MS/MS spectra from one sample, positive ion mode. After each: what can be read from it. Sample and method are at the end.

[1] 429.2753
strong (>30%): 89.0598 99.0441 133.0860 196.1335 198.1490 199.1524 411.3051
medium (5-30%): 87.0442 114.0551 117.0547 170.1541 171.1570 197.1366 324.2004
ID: By mass alone: 170.1541 C10H20NO+, 133.0860 C6H13O3+, 117.0547 C5H9O3+, 114.0551 C5H8NO2+, 99.0441 C5H7O2+, 89.0598 C4H9O2+, 87.0442 C4H7O2+. Commonly read as 133.0860 (polyethylene glycol unit), 89.0598 (polyethylene glycol unit), though other structures fit. tR 6.2 min.

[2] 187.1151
strong (>30%): 137.1325 [C10H17+ (H2OS lost)] 187.1149 [C10H19OS+ (precursor)]
medium (5-30%): 81.0701 [C6H9+] 95.0856 [C7H11+ (C3H8OS lost)] 118.9678 119.9754 163.9406
weak (<5%): 105.9347 109.1011 [C8H13+ (C2H6OS lost)] 116.9516 127.0754 128.9505 131.0855 158.0920
ID: Likely formula C10H18OS ([M+H]+, ion C10H19OS+). tR 6.1 min.
Structure candidates for C10H18OS [M+H]+, most likely first: 0.10 1,7,7-trimethyl-2-sulfanyloxybicyclo[2.2.1]heptane, CC1(C)C2CCC1(C)C(OS)C2 | 0.09 2-hydroxysulfanyl-1,7,7-trimethylbicyclo[2.2.1]heptane, CC1(C)C2CCC1(C)C(SO)C2 | 0.81 other

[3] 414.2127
strong (>30%): 114.0915 115.0948 170.1542 [C10H20NO+] 182.1176 [C10H16NO2+] 198.1488 [C11H20NO2+] 315.1584 319.1545 [C18H23O5+ (C2H9NO3 lost)] 333.1695 [C19H25O5+ (CH7NO3 lost)] 361.1644 [C20H25O6+ (2 H2O + NH3 lost)] 379.1770 396.2880
medium (5-30%): 343.1552 [C20H23O5+ (H9NO3 lost)] 379.1359 397.1924
ID: Tentative composition C20H32NO8+. tR 6.1 min.

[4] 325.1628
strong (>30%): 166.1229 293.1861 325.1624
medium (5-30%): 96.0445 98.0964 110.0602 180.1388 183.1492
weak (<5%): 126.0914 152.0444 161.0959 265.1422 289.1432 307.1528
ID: Tentative composition C15H26NaO6+. The call may need more than this one scan. tR 6.0 min.

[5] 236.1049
strong (>30%): 204.0788 [C9H15ClNO2+ (CH4O lost)]
medium (5-30%): 100.0394 [C4H6NO2+] 115.0391 [C5H7O3+] 159.0654
weak (<5%): 87.0442 105.0464 112.0396 122.0732 218.0813 236.1047 [C10H19ClNO3+ (precursor)]
ID: Likely formula C10H18ClNO3 ([M+H]+, ion C10H19ClNO3+). Class: Fatty Acyls. tR 6.2 min.
Structure candidates for C10H18ClNO3 [M+H]+, most likely first: 0.23 COC(=O)CCC(=O)NCCCCCCl (in silico) | 0.77 other

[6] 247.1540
strong (>30%): 113.0598 [C6H9O2+] 131.0704 [C6H11O3+]
medium (5-30%): 108.0890 123.1168 [C9H15+] 124.1203 189.1121 [C9H17O4+ (C3H6O lost)]
weak (<5%): 85.0286 91.0391 107.0855 [C8H11+] 124.0871 149.1327 152.1154 171.1015 202.1802
ID: Likely formula C12H22O5 ([M+H]+, ion C12H23O5+). tR 6.0 min.

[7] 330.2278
strong (>30%): 107.0856 [C8H11+] 131.0856 [C10H11+] 149.0963 [C10H13O+] 167.1068 [C10H15O2+] 267.1593 [C15H23O4+ (C2H9NO lost)] 295.0189
medium (5-30%): 105.0700 [C8H9+] 109.0648 [C7H9O+] 121.1014 [C9H13+] 203.1429 [C14H19O+] 221.1541 [C14H21O2+] 249.1497 [C15H21O3+ (C2H11NO2 lost)] 277.0089 295.1544
ID: Likely formula C17H28O5 ([M+NH4]+, ion C17H32NO5+). tR 6.1 min.

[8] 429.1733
strong (>30%): 257.0998 [C10H18NaO6+] 429.1737 [C18H30NaO10+ (precursor)]
medium (5-30%): 283.1155 [C12H20NaO6+]
weak (<5%): 83.0492 85.0649 87.0441 89.0599 [C4H9O2+] 111.0441 133.0862 [C6H13O3+] 155.0704 [C8H11O3+] 173.0814 [C8H13O4+] 177.0528 195.0629 261.1328
ID: Tentatively O=C(O)CCCCC(=O)OCCOCCOCCOC(=O)CCCCC(=O)O or a related isomer (C18H30O10, [M+Na]+). tR 6.0 min.
Structure candidates for C18H30O10 [M+Na]+, most likely first: 0.38 O=C(O)CCCCC(=O)OCCOCCOCCOC(=O)CCCCC(=O)O | 0.62 other

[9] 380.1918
strong (>30%): 111.0442 [C6H7O2+] 129.0547 [C6H9O3+] 185.0809 [C9H13O4+] 203.0912 [C9H15O5+] 217.1072 [C10H17O5+] 345.1561
medium (5-30%): 83.0492 [C5H7O+] 101.0600 [C5H9O2+] 115.0756 [C6H11O2+] 143.0703 [C7H11O3+] 161.0809 [C7H13O4+] 317.1391 363.1414 363.1822
ID: Likely formula C16H26O9 ([M+NH4]+, ion C16H30NO9+). Class: Glycerolipids. tR 6.1 min.

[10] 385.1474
strong (>30%): 385.1474 [C16H26NaO9+ (precursor)]
medium (5-30%): 89.0598 [C4H9O2+] 99.0442 [C5H7O2+] 133.0862 [C6H13O3+]
weak (<5%): 87.0443 [C4H7O2+] 99.0804 [C6H11O+] 117.0547 [C5H9O3+] 286.1523 303.1590 304.1616 332.1561 350.1291 350.1674 368.1380
ID: Tentative composition C16H26NaO9+. tR 6.1 min.

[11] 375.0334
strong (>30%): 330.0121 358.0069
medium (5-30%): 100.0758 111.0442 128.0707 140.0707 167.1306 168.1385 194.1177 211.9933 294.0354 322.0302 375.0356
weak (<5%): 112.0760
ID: Tentative formulas, best first: C15H17Cl2N2O3S+ (94% of fragment height). If right, neutral C15H16Cl2N2O3S, [M+H]+. Assuming C15H17Cl2N2O3S+: fragments: 358.0069 C15H14Cl2NO3S+, 330.0121 C14H14Cl2NO2S+, 294.0354 C14H13ClNO2S+, 211.9933 C9H7ClNOS+, 194.1177 C11H16NO2+, 140.0707 C7H10NO2+, 128.0707 C6H10NO2+, 112.0760 C6H10NO+, 111.0442 C6H7O2+, 100.0758 C5H10NO+. Losses from the precursor: NH3 to 358.0069, CH3NO to 330.0121. tR 6.1 min.

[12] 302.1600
strong (>30%): 98.0965 126.0914
medium (5-30%): 203.1427 221.1540 249.1490 267.1592 285.1690
weak (<5%): 99.0443 123.0805 139.0754 163.1122 165.0912 [C10H13O2+] 175.1482 267.1234 [C14H19O5+ (H2O + NH3 lost)]
ID: Tentative composition C14H24NO6+. tR 6.2 min.

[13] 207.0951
strong (>30%): 207.0953 [C11H15N2S+ (precursor)]
medium (5-30%): 149.0963 179.0641 [C9H11N2S+ (C2H4 lost)]
weak (<5%): 105.0700 [C8H9+] 107.0855 [C8H11+] 119.0859 [C9H11+ (C2H4N2S lost)] 121.1010 [C9H13+ (C2H2N2S lost)] 123.0806 133.1014 [C10H13+ (CH2N2S lost)] 147.0806 147.1167 [C11H15+ (N2S lost)] 161.1331 177.1275 189.1272
ID: Tentative composition C11H15N2S+. tR 6.3 min.
Structure candidates for C11H14N2S [M+H]+, most likely first: 0.14 N,N-diethyl-1,3-benzothiazol-2-amine, CCN(CC)c1nc2ccccc2s1 | 0.86 other

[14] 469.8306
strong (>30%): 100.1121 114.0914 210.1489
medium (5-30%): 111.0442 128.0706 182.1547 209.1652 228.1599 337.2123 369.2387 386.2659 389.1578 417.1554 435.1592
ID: By mass alone: 128.0706 C6H10NO2+, 114.0914 C6H12NO+, 111.0442 C6H7O2+, 100.1121 C6H14N+. tR 6.0 min.

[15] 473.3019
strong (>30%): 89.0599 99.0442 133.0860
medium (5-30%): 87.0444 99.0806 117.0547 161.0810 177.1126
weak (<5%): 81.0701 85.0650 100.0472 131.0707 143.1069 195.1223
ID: Tentative formulas, best first: C25H46O6P+ (97% of fragment height). By mass alone: 161.0810 C7H13O4+, 133.0860 C6H13O3+, 117.0547 C5H9O3+, 99.0806 C6H11O+, 99.0442 C5H7O2+, 89.0599 C4H9O2+, 87.0444 C4H7O2+. Commonly read as 133.0860 (polyethylene glycol unit), 89.0599 (polyethylene glycol unit), though other structures fit. tR 6.4 min.

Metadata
Source given for the study: environmental samples
Acquired on: Q Exactive
Setting: coral reef
Material: reef water dissolved organic matter
Project: Moorea2021 Diel PearlJam Recharge
Accession: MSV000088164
